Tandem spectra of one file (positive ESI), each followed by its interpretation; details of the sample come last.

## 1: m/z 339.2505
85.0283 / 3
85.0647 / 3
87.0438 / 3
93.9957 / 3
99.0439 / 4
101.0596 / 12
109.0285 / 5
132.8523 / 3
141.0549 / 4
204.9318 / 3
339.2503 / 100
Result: Best ion formula, uncertain: C18H36NaO4+. Retention 4.5 min.
Ranked candidates for C18H36O4 [M+Na]+: 9,10-Dihydroxystearic acid, CCCCCCCCC(O)C(O)CCCCCCCC(=O)O, p=28%; 2-(2-dodecoxyethoxy)ethyl acetate, CCCCCCCCCCCCOCCOCCOC(C)=O, p=4%; none of these, p=68%
Peaks: 85.0283 = C4H5O2+; 85.0647 = C5H9O+; 87.0438 = C4H7O2+; 99.0439 = C5H7O2+; 101.0596 = C5H9O2+; 339.2503 = precursor

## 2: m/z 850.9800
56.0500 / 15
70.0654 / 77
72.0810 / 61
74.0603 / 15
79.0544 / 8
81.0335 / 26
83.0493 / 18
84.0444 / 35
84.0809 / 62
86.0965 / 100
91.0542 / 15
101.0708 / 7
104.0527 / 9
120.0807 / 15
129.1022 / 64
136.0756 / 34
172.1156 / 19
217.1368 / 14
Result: By mass alone: 136.0756 C8H10NO+, 129.1022 C6H13N2O+, 120.0807 C8H10N+, 101.0708 C4H9N2O+, 91.0542 C7H7+, 86.0965 C5H12N+, 84.0809 C5H10N+, 84.0444 C4H6NO+, 83.0493 C5H7O+, 81.0335 C5H5O+, 79.0544 C6H7+, 74.0603 C3H8NO+, 72.0810 C4H10N+, 70.0654 C4H8N+, 56.0500 C3H6N+. Retention 4.0 min.

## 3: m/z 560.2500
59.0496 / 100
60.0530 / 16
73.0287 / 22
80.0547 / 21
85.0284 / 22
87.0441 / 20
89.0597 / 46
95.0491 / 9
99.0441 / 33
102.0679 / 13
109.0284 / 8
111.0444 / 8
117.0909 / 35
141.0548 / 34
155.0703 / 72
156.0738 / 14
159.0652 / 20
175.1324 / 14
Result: By mass alone: 155.0703 C8H11O3+, 141.0548 C7H9O3+, 117.0909 C6H13O2+, 111.0444 C6H7O2+, 109.0284 C6H5O2+, 99.0441 C5H7O2+, 95.0491 C6H7O+, 89.0597 C4H9O2+, 87.0441 C4H7O2+, 85.0284 C4H5O2+, 73.0287 C3H5O2+, 59.0496 C3H7O+. Candidate ion formulas, none certain: C29H38NO10+ (84% of fragment height). Retention 4.9 min.

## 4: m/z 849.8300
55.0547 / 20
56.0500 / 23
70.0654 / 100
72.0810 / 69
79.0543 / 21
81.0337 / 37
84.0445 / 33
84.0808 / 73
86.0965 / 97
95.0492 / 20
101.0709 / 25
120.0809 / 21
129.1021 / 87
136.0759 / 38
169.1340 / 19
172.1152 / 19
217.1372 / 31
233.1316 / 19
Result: By mass alone: 169.1340 C9H17N2O+, 136.0759 C8H10NO+, 129.1021 C6H13N2O+, 120.0809 C8H10N+, 101.0709 C4H9N2O+, 95.0492 C6H7O+, 86.0965 C5H12N+, 84.0808 C5H10N+, 84.0445 C4H6NO+, 81.0337 C5H5O+, 79.0543 C6H7+, 72.0810 C4H10N+, 70.0654 C4H8N+, 56.0500 C3H6N+, 55.0547 C4H7+. Retention 4.1 min.

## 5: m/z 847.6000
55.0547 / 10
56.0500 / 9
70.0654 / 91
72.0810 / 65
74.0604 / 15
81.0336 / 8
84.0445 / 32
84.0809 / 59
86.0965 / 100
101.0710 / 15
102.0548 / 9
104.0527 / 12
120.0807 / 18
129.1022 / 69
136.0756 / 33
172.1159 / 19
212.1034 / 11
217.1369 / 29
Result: By mass alone: 136.0756 C8H10NO+, 129.1022 C6H13N2O+, 120.0807 C8H10N+, 102.0548 C4H8NO2+, 101.0710 C4H9N2O+, 86.0965 C5H12N+, 84.0809 C5H10N+, 84.0445 C4H6NO+, 81.0336 C5H5O+, 74.0604 C3H8NO+, 72.0810 C4H10N+, 70.0654 C4H8N+, 56.0500 C3H6N+, 55.0547 C4H7+. Retention 3.9 min.

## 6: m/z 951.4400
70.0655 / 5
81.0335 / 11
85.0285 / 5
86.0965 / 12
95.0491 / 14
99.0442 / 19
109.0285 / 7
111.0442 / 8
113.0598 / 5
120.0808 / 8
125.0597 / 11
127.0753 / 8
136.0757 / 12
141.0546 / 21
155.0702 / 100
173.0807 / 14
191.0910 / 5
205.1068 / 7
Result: By mass alone: 155.0702 C8H11O3+, 141.0546 C7H9O3+, 136.0757 C8H10NO+, 127.0753 C7H11O2+, 125.0597 C7H9O2+, 120.0808 C8H10N+, 111.0442 C6H7O2+, 109.0285 C6H5O2+, 99.0442 C5H7O2+, 95.0491 C6H7O+, 86.0965 C5H12N+, 81.0335 C5H5O+, 70.0655 C4H8N+. Retention 4.7 min.

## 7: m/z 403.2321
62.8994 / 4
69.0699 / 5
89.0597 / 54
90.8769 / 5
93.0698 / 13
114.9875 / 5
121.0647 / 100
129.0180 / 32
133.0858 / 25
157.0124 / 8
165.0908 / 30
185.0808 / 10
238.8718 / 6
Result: Likely OCCOCCOCCOCCOCCOCCOCCOc1ccccc1 (C20H34O8, [M+H]+). Likely class: Phenol ethers. Retention 4.0 min.
Ranked candidates for C20H34O8 [M+H]+: OCCOCCOCCOCCOCCOCCOCCOc1ccccc1, p=71%; none of these, p=29%
Peaks: 69.0699 = C5H9+; 89.0597 = C4H9O2+ (*CCOCCO); 93.0698 = C7H9+; 121.0647 = C8H9O+ (*CCOc1ccccc1); 129.0180 = C5H5O4+; 133.0858 = C6H13O3+ (*CCOCCOCCO); 157.0124 = C6H5O5+; 165.0908 = C10H13O2+ (*CCOCCOc1ccccc1); 185.0808 = C9H13O4+

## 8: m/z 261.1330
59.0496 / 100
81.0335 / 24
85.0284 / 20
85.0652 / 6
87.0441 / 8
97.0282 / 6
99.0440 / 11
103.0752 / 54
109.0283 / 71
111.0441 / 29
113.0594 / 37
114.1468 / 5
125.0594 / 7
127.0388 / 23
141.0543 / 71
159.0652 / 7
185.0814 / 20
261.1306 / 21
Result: Best ion formula, uncertain: C12H21O6+. Retention 5.0 min.
Peaks: 59.0496 = C3H7O+; 81.0335 = C5H5O+ loss of C7H16O5; 85.0284 = C4H5O2+ loss of C8H16O4; 85.0652 = C5H9O+ loss of C7H12O5; 87.0441 = C4H7O2+ loss of C8H14O4; 97.0282 = C5H5O2+ loss of C7H16O4; 99.0440 = C5H7O2+ loss of C7H14O4; 103.0752 = C5H11O2+ loss of C7H10O4; 109.0283 = C6H5O2+ loss of C6H16O4; 111.0441 = C6H7O2+ loss of C6H14O4; 113.0594 = C6H9O2+ loss of C6H12O4; 125.0594 = C7H9O2+ loss of C5H12O4; 127.0388 = C6H7O3+ loss of C6H14O3; 141.0543 = C7H9O3+ loss of C5H12O3; 159.0652 = C7H11O4+ loss of C5H10O2; 185.0814 = C9H13O4+ loss of C3H8O2; 261.1306 = precursor

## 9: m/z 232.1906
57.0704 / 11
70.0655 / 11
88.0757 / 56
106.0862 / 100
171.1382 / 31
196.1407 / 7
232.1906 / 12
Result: Likely N,N-bis(2-hydroxyethyl)octanamide, CCCCCCCC(=O)N(CCO)CCO (C12H25NO3, [M+H]+). Likely class: Fatty Acyls. Retention 3.8 min.
Ranked candidates for C12H25NO3 [M+H]+: N,N-bis(2-hydroxyethyl)octanamide, CCCCCCCC(=O)N(CCO)CCO, p=77%; none of these, p=23%
Peaks: 57.0704 = C4H9+ (*CCCC); 70.0655 = C4H8N+ loss of C8H18O3; 88.0757 = C4H10NO+ loss of C8H16O2; 106.0862 = C4H12NO2+ (*N(CCO)CCO); 171.1382 = C10H19O2+ loss of C2H7NO; 232.1906 = precursor

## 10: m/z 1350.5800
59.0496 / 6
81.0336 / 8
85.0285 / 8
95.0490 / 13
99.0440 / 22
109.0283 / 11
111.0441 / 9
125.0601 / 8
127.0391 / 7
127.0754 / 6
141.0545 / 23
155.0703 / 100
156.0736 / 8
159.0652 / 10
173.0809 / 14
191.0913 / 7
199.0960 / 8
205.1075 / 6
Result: By mass alone: 155.0703 C8H11O3+, 141.0545 C7H9O3+, 127.0754 C7H11O2+, 127.0391 C6H7O3+, 125.0601 C7H9O2+, 111.0441 C6H7O2+, 109.0283 C6H5O2+, 99.0440 C5H7O2+, 95.0490 C6H7O+, 85.0285 C4H5O2+, 81.0336 C5H5O+, 59.0496 C3H7O+. Retention 4.9 min.

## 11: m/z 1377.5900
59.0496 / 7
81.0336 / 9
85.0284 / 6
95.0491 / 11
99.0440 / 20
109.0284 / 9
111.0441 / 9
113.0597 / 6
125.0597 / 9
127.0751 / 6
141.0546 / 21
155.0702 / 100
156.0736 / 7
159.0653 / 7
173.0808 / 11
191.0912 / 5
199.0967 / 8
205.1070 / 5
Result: By mass alone: 159.0653 C7H11O4+, 155.0702 C8H11O3+, 141.0546 C7H9O3+, 125.0597 C7H9O2+, 113.0597 C6H9O2+, 111.0441 C6H7O2+, 109.0284 C6H5O2+, 99.0440 C5H7O2+, 95.0491 C6H7O+, 85.0284 C4H5O2+, 81.0336 C5H5O+, 59.0496 C3H7O+. Retention 5.0 min.

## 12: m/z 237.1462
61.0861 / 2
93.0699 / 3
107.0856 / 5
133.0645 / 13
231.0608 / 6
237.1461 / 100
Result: Ion formula C12H22NaO3+; adduct and structure open. Another ion of the same compound would help confirm this. Retention 4.1 min.

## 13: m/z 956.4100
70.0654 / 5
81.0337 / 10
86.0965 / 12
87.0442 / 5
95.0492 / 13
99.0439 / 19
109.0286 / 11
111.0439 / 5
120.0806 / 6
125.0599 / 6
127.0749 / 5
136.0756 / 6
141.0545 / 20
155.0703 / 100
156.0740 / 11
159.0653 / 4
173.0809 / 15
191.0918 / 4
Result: By mass alone: 155.0703 C8H11O3+, 141.0545 C7H9O3+, 136.0756 C8H10NO+, 125.0599 C7H9O2+, 120.0806 C8H10N+, 111.0439 C6H7O2+, 109.0286 C6H5O2+, 99.0439 C5H7O2+, 95.0492 C6H7O+, 86.0965 C5H12N+, 81.0337 C5H5O+. Retention 5.0 min.

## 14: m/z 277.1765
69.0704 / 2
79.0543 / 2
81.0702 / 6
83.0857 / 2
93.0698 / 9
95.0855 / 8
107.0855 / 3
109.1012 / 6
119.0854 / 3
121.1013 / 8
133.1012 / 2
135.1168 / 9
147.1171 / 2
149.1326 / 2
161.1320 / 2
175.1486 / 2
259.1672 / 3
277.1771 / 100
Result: Best ion formula, uncertain: C15H26NaO3+. Retention 4.7 min.
Peaks: 69.0704 = C5H9+; 79.0543 = C6H7+ loss of C9H19NaO3; 81.0702 = C6H9+ loss of C9H17NaO3; 83.0857 = C6H11+ loss of C9H15NaO3; 93.0698 = C7H9+ loss of C8H17NaO3; 95.0855 = C7H11+ loss of C8H15NaO3; 107.0855 = C8H11+ loss of C7H15NaO3; 109.1012 = C8H13+ loss of C7H13NaO3; 119.0854 = C9H11+ loss of C6H15NaO3; 121.1013 = C9H13+ loss of C6H13NaO3; 133.1012 = C10H13+ loss of C5H13NaO3; 135.1168 = C10H15+ loss of C5H11NaO3; 147.1171 = C11H15+ loss of C4H11NaO3; 149.1326 = C11H17+ loss of C4H9NaO3; 161.1320 = C12H17+ loss of C3H9NaO3; 175.1486 = C13H19+ loss of C2H7NaO3; 259.1672 = C15H24NaO2+ loss of H2O; 277.1771 = precursor

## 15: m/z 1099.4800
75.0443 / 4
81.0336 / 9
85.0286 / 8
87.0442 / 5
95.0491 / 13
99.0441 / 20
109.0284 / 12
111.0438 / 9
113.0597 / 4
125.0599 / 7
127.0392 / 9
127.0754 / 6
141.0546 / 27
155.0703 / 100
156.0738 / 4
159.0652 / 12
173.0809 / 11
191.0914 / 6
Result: Best ion formula, uncertain: C49H79O27+. Likely class: Prenol lipids. Retention 4.7 min.
Ranked candidates for C49H78O27 [M+H]+: C=C1CC23CCC4C(C)(C(=O)OC5OC(CO)C(O)C(O)C5OC5OCC(O)C(O)C5O)CCCC4(C)C2CCC1(OC1OC(CO)C(O)C(OC2OC(CO)C(O)C(O)C2O)C1OC1OC(CO)C(O)C(O)C1O)C3, p=21%; C=C1CC23CCC4C(C)(C(=O)OC5OC(CO)C(O)C(O)C5OC5OCC(O)C(O)C5O)CCCC4(C)C2CC1C(OC1OC(CO)C(O)C(OC2OC(CO)C(O)C(O)C2O)C1OC1OC(CO)C(O)C(O)C1O)C3, p=7%; C=C1CC23CCC4C(C)(C(=O)OC5OC(CO)C(OC6OC(CO)C(O)C(O)C6O)C(O)C5OC5OCC(O)C(O)C5O)CCCC4(C)C2CCC1(OC1OC(CO)C(O)C(O)C1OC1OC(CO)C(O)C(O)C1O)C3, p=6%; C=C1CC23CCC4C(C)(C(=O)OC(O)C(OC5OCC(O)C(O)C5O)=C(O)C(O)CCO)CCCC4(C)C2CCC1(OC1OC(CO)C(O)C(OC2OC(CO)C(O)C(O)C2O)C1OC(O)C(O)=C(O)C(O)CCO)C3, p=5%; C=C1CC23CCC4C(C)(C(=O)OC5OC(CO)C(O)C(OC6OC(CO)C(O)C(O)C6O)C5OC5OCC(O)C(O)C5O)CCCC4(C)C2CCC1(OC1OC(CO)C(O)C(O)C1OC1OC(CO)C(O)C(O)C1O)C3, p=5%; none of these, p=56%
Peaks: 75.0443 = C3H7O2+; 81.0336 = C5H5O+; 85.0286 = C4H5O2+; 87.0442 = C4H7O2+; 95.0491 = C6H7O+; 99.0441 = C5H7O2+; 109.0284 = C6H5O2+; 111.0438 = C6H7O2+; 113.0597 = C6H9O2+; 125.0599 = C7H9O2+; 127.0392 = C6H7O3+; 127.0754 = C7H11O2+; 141.0546 = C7H9O3+; 155.0703 = C8H11O3+; 159.0652 = C7H11O4+; 173.0809 = C8H13O4+; 191.0914 = C8H15O5+

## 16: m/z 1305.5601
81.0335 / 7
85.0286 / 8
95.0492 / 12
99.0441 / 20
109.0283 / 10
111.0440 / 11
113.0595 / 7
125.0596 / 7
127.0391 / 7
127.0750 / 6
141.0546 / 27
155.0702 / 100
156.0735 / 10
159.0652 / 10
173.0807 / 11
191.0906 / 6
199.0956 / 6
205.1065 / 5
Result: By mass alone: 155.0702 C8H11O3+, 141.0546 C7H9O3+, 127.0391 C6H7O3+, 125.0596 C7H9O2+, 111.0440 C6H7O2+, 109.0283 C6H5O2+, 99.0441 C5H7O2+, 95.0492 C6H7O+, 85.0286 C4H5O2+, 81.0335 C5H5O+. Retention 4.9 min.

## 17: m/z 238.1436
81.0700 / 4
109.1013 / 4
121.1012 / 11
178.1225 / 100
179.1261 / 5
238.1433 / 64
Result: Likely formula C13H19NO3 ([M+H]+, ion C13H20NO3+). Retention 4.6 min.
Peaks: 81.0700 = C6H9+ loss of C7H11NO3; 109.1013 = C8H13+ loss of C5H7NO3; 121.1012 = C9H13+ loss of C4H7NO3; 178.1225 = C11H16NO+ loss of C2H4O2; 238.1433 = precursor

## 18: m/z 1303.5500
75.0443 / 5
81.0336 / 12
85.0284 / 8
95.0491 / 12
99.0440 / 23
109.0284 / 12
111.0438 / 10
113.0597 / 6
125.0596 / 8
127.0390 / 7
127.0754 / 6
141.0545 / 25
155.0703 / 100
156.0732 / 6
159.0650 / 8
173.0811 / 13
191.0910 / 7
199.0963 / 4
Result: By mass alone: 155.0703 C8H11O3+, 141.0545 C7H9O3+, 127.0754 C7H11O2+, 127.0390 C6H7O3+, 125.0596 C7H9O2+, 113.0597 C6H9O2+, 109.0284 C6H5O2+, 99.0440 C5H7O2+, 95.0491 C6H7O+, 85.0284 C4H5O2+, 81.0336 C5H5O+. Retention 4.7 min.

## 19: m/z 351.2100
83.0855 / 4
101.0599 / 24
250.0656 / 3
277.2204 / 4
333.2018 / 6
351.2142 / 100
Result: By mass alone: 101.0599 C5H9O2+, 83.0855 C6H11+. Candidate ion formulas, none certain: C19H31N2O2S+ (53% of fragment height). Retention 4.1 min.

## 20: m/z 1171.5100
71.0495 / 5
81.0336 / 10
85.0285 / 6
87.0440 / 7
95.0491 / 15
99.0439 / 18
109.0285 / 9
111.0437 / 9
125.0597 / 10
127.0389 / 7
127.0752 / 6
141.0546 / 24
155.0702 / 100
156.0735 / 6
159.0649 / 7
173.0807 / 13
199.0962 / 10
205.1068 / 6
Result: By mass alone: 155.0702 C8H11O3+, 141.0546 C7H9O3+, 127.0752 C7H11O2+, 127.0389 C6H7O3+, 125.0597 C7H9O2+, 109.0285 C6H5O2+, 99.0439 C5H7O2+, 95.0491 C6H7O+, 87.0440 C4H7O2+, 85.0285 C4H5O2+, 81.0336 C5H5O+, 71.0495 C4H7O+. Retention 4.8 min.

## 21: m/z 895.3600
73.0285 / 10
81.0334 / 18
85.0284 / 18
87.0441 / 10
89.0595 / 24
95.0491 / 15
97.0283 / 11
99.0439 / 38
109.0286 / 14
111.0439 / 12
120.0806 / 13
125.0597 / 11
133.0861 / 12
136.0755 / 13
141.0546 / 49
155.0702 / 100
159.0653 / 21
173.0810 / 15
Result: By mass alone: 159.0653 C7H11O4+, 155.0702 C8H11O3+, 141.0546 C7H9O3+, 136.0755 C8H10NO+, 133.0861 C6H13O3+, 125.0597 C7H9O2+, 120.0806 C8H10N+, 111.0439 C6H7O2+, 109.0286 C6H5O2+, 99.0439 C5H7O2+, 97.0283 C5H5O2+, 95.0491 C6H7O+, 89.0595 C4H9O2+, 87.0441 C4H7O2+, 85.0284 C4H5O2+, 81.0334 C5H5O+, 73.0285 C3H5O2+. Retention 4.7 min.

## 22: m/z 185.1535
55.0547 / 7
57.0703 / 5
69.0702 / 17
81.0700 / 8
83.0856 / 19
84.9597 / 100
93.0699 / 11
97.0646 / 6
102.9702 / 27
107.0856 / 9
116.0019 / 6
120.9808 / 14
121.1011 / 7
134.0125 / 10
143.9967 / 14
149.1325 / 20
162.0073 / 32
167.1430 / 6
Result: Best ion formula, uncertain: C11H21O2+. This spectrum alone may not be enough to confirm it. Some main peaks are unassigned, so the spectrum may be mixed. Retention 4.3 min.

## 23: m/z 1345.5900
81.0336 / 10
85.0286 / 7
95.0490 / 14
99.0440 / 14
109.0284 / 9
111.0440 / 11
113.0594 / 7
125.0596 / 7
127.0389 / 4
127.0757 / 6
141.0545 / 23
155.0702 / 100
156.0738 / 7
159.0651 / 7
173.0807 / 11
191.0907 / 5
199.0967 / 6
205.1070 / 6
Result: By mass alone: 155.0702 C8H11O3+, 141.0545 C7H9O3+, 127.0757 C7H11O2+, 125.0596 C7H9O2+, 111.0440 C6H7O2+, 109.0284 C6H5O2+, 99.0440 C5H7O2+, 95.0490 C6H7O+, 85.0286 C4H5O2+, 81.0336 C5H5O+. Retention 4.9 min.

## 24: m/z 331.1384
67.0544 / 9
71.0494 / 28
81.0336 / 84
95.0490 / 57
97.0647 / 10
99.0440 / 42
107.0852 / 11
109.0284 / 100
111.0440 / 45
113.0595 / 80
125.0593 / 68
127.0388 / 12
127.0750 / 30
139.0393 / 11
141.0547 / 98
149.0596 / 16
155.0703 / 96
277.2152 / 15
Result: Best ion formula, uncertain: C15H23O8+. Retention 4.5 min.
Peaks: 67.0544 = C5H7+; 71.0494 = C4H7O+; 81.0336 = C5H5O+; 95.0490 = C6H7O+; 97.0647 = C6H9O+; 99.0440 = C5H7O2+; 107.0852 = C8H11+; 109.0284 = C6H5O2+; 111.0440 = C6H7O2+; 113.0595 = C6H9O2+; 125.0593 = C7H9O2+; 127.0388 = C6H7O3+; 127.0750 = C7H11O2+; 139.0393 = C7H7O3+ loss of C8H16O5; 141.0547 = C7H9O3+ loss of C8H14O5; 149.0596 = C9H9O2+ loss of C6H14O6; 155.0703 = C8H11O3+ loss of C7H12O5

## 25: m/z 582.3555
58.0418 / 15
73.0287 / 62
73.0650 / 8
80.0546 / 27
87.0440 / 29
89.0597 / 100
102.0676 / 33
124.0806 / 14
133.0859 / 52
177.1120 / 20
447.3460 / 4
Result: Candidate ion formulas, none certain: C31H53NO7P+ (81% of fragment height). Top candidate: [M+H]+ of C31H52NO7P. Assuming C31H53NO7P+: peaks explained: 447.3460 C28H47O4+, 87.0440 C4H7O2+, 73.0650 C4H9O+, 73.0287 C3H5O2+. Retention 4.8 min.

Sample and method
Organism or sample type: Homo sapiens
Instrument: Q Exactive
Preparation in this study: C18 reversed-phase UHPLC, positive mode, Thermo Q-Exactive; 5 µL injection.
Time: 19:00
Method: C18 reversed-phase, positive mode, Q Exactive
Title: SEED - - part 1 Jan 2018
